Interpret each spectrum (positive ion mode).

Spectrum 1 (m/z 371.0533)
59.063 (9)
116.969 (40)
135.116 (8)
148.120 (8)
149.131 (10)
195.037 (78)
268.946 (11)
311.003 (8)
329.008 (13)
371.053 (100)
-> Reads as metal adduct ion. This scan alone may not settle the call. RT 669 s.

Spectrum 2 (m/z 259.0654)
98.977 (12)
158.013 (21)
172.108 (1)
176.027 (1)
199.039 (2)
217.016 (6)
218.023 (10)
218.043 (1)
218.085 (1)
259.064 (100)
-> Reads as iron adduct ion (FeC13H17NO+). RT 673 s.

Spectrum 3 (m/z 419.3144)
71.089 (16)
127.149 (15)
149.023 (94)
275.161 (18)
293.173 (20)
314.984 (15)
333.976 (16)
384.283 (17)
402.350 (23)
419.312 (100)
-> Fragments with one fitting formula: 127.149 C9H19+. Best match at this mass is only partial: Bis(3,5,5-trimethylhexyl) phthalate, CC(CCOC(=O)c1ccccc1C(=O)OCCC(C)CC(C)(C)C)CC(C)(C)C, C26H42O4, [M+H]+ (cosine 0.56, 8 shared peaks). RT 674 s.

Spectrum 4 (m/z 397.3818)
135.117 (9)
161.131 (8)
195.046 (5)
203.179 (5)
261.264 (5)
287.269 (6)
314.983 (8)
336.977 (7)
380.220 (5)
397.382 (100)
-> Best ion formula, uncertain: C29H49+. RT 679 s.

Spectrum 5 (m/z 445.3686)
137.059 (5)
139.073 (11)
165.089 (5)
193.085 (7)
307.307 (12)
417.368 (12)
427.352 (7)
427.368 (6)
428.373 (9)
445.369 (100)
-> Best ion formula, uncertain: C29H49O3+. This scan alone may not settle the call. RT 679 s.

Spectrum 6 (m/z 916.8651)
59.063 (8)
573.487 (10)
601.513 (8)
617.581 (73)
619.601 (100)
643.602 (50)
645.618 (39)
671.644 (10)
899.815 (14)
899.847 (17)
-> Best ion formula, uncertain: C59H114NO5+. RT 680 s.
Annotated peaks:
619.601 C41H79O3+
643.602 C43H79O3+
645.618 C43H81O3+
899.847 C59H111O5+ (NH3 lost)

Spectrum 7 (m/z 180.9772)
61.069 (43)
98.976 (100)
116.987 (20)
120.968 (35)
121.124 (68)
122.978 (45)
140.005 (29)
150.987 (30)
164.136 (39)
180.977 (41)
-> Reads as inorganic or metal-containing ion. This scan alone may not settle the call. RT 681 s.

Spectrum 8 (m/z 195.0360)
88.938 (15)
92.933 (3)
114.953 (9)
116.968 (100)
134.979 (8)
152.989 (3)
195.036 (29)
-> Reads as inorganic or metal-containing ion. RT 681 s.

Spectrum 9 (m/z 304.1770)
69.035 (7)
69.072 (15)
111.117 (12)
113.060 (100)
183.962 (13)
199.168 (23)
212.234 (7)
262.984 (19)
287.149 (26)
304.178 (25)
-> Tentatively C=C(C)C(=O)OCCOCCOCCOC(=O)C(=C)C (C14H22O6, [M+NH4]+). This scan alone may not settle the call. RT 681 s.
Chance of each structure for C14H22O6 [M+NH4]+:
C=C(C)C(=O)OCCOCCOCCOC(=O)C(=C)C (0.51)
something else (0.49)
Annotated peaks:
69.035 C4H5O+
111.117 C8H15+
113.060 C6H9O2+
287.149 C14H23O6+ (NH3 lost)
304.178 precursor

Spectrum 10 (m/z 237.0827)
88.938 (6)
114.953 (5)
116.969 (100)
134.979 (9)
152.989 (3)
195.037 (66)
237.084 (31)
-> Reads as calcium adduct ion (CaC8H21O3S+). RT 684 s.

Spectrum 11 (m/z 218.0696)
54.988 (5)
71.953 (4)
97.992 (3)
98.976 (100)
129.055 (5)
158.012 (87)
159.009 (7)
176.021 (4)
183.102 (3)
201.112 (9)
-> Reads as calcium adduct ion (CaC7H16NO4+). RT 690 s.

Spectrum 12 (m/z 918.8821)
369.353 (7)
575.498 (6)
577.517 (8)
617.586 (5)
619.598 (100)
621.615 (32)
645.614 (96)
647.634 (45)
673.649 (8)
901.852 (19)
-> Best ion formula, uncertain: C59H116NO5+. This scan alone may not settle the call. RT 693 s.

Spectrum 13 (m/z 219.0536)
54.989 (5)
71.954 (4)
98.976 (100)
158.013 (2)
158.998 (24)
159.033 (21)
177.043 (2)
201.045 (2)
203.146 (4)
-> Reads as metal adduct ion. RT 694 s.

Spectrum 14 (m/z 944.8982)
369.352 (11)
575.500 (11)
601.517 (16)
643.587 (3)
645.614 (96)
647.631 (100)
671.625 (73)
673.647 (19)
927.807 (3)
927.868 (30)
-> Best ion formula, uncertain: C61H118NO5+. Likely class: Glycerolipids. RT 696 s.
Annotated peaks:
369.352 C27H45+
647.631 C43H83O3+
671.625 C44H81NO3+•
673.647 C45H85O3+

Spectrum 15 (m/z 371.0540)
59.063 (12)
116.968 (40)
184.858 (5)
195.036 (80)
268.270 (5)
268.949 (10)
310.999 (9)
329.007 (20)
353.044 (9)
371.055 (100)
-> Reads as metal adduct ion. RT 698 s.

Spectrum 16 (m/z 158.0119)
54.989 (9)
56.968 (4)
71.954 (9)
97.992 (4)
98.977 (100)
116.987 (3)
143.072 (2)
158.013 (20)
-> Reads as inorganic or metal-containing ion. RT 702 s.

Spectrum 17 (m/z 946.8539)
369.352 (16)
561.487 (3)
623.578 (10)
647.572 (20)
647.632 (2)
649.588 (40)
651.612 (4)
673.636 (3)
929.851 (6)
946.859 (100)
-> Best ion formula, uncertain: C63H112NO4+. RT 703 s.

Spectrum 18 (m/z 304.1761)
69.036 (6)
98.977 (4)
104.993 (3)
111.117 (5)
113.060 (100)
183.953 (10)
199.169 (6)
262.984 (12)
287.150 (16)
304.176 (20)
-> Best ion formula, uncertain: C14H26NO6+. This spectrum alone may not be enough to confirm it. RT 892 s.
Annotated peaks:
111.117 C8H15+
113.060 C6H9O2+
199.169 C12H23O2+
287.150 C14H23O6+ (NH3 lost)
304.176 precursor

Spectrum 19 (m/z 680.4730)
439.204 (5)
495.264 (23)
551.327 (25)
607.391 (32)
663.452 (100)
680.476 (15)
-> Likely Tris(2,4-di-tert-butylphenyl)phosphate, CC(C)(C)c1ccc(OP(=O)(Oc2ccc(C(C)(C)C)cc2C(C)(C)C)Oc2ccc(C(C)(C)C)cc2C(C)(C)C)c(C(C)(C)C)c1 or a close isomer (C42H63O4P, [M+NH4]+). Likely class: Organic phosphoric acids and derivatives. RT 929 s.
Chance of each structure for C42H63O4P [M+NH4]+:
Tris(2,4-di-tert-butylphenyl)phosphate, CC(C)(C)c1ccc(OP(=O)(Oc2ccc(C(C)(C)C)cc2C(C)(C)C)Oc2ccc(C(C)(C)C)cc2C(C)(C)C)c(C(C)(C)C)c1 (0.36)
tris(3,5-ditert-butylphenyl) phosphate, CC(C)(C)c1cc(OP(=O)(Oc2cc(C(C)(C)C)cc(C(C)(C)C)c2)Oc2cc(C(C)(C)C)cc(C(C)(C)C)c2)cc(C(C)(C)C)c1 (0.04)
something else (0.60)
Annotated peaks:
439.204 C26H32O4P+
495.264 C30H40O4P+
551.327 C34H48O4P+
607.391 C38H56O4P+ (C4H11N lost)
663.452 C42H64O4P+ (NH3 lost)
680.476 precursor

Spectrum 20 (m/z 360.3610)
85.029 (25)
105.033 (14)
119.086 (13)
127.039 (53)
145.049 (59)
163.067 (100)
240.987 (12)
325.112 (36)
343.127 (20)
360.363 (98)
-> Fragments with one fitting formula: 119.086 C9H11+, 85.029 C4H5O2+. RT 989 s.

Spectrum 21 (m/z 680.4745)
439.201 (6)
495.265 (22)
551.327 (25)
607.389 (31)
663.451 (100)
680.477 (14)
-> Likely Tris(2,4-di-tert-butylphenyl)phosphate, CC(C)(C)c1ccc(OP(=O)(Oc2ccc(C(C)(C)C)cc2C(C)(C)C)Oc2ccc(C(C)(C)C)cc2C(C)(C)C)c(C(C)(C)C)c1 or a close isomer (C42H63O4P, [M+NH4]+). Likely class: Organic phosphoric acids and derivatives. RT 997 s.
Chance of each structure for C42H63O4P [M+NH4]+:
Tris(2,4-di-tert-butylphenyl)phosphate, CC(C)(C)c1ccc(OP(=O)(Oc2ccc(C(C)(C)C)cc2C(C)(C)C)Oc2ccc(C(C)(C)C)cc2C(C)(C)C)c(C(C)(C)C)c1 (0.36)
tris(3,5-ditert-butylphenyl) phosphate, CC(C)(C)c1cc(OP(=O)(Oc2cc(C(C)(C)C)cc(C(C)(C)C)c2)Oc2cc(C(C)(C)C)cc(C(C)(C)C)c2)cc(C(C)(C)C)c1 (0.04)
something else (0.60)
Annotated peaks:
439.201 C26H32O4P+
495.265 C30H40O4P+
551.327 C34H48O4P+
607.389 C38H56O4P+ (C4H11N lost)
663.451 C42H64O4P+ (NH3 lost)
680.477 precursor

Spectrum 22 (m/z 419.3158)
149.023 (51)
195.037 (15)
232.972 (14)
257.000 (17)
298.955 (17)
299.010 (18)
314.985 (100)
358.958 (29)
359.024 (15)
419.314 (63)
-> Not annotated. RT 1063 s.

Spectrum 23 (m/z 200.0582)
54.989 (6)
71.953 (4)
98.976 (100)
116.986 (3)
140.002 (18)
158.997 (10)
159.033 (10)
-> Reads as calcium adduct ion (CaC7H14NO3+). RT 1064 s.

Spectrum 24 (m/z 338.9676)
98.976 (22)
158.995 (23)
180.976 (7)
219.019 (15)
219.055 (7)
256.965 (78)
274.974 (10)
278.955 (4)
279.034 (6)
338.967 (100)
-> Reads as inorganic or metal-containing ion. RT 1065 s.

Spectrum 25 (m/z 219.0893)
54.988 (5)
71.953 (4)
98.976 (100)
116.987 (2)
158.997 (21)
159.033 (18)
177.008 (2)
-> Reads as metal adduct ion. RT 1067 s.

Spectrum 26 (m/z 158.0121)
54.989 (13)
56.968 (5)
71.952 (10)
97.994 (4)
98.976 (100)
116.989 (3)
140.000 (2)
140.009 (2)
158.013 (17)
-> Reads as inorganic or metal-containing ion. RT 1081 s.

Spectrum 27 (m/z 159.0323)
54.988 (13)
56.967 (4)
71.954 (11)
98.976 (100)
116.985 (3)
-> Reads as inorganic or metal-containing ion. RT 1082 s.

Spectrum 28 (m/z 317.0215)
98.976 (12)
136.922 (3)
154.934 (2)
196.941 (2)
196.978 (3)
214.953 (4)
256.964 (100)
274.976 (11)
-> Reads as inorganic or metal-containing ion. RT 1087 s.

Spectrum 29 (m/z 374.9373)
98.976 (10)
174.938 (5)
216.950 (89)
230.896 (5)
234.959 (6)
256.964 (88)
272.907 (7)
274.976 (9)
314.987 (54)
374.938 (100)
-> Reads as inorganic or metal-containing ion. RT 1088 s.

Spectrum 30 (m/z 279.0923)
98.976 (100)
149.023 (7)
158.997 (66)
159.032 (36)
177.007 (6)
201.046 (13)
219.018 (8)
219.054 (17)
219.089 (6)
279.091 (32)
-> Ion formula C18H16OP+; adduct and structure open. Some main peaks are unassigned, so the spectrum may be mixed. RT 1091 s.

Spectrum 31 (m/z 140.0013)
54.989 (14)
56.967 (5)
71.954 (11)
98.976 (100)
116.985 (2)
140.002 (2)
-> Reads as inorganic or metal-containing ion. RT 1092 s.

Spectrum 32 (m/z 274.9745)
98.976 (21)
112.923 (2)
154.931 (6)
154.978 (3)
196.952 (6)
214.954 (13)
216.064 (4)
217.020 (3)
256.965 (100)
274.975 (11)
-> Reads as inorganic or metal-containing ion. RT 1093 s.

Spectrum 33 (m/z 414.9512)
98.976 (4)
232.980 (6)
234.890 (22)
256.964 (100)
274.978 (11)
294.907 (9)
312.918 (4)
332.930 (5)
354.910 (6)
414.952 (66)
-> Reads as inorganic or metal-containing ion. RT 1093 s.

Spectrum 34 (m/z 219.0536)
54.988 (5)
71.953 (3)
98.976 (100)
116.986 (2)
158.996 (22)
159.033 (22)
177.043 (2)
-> Reads as metal adduct ion. RT 1095 s.

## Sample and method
Species: Homo sapiens
Time: baseline before first ECT
Material: blood plasma
Clinical group: treatment-resistant depression
Treatment: electroconvulsive therapy
Method: QTOF positive mode
Project: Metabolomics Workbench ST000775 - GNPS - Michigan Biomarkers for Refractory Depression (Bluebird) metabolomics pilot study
Tags: Metabolomics Workbench, ST000775, MS analysis
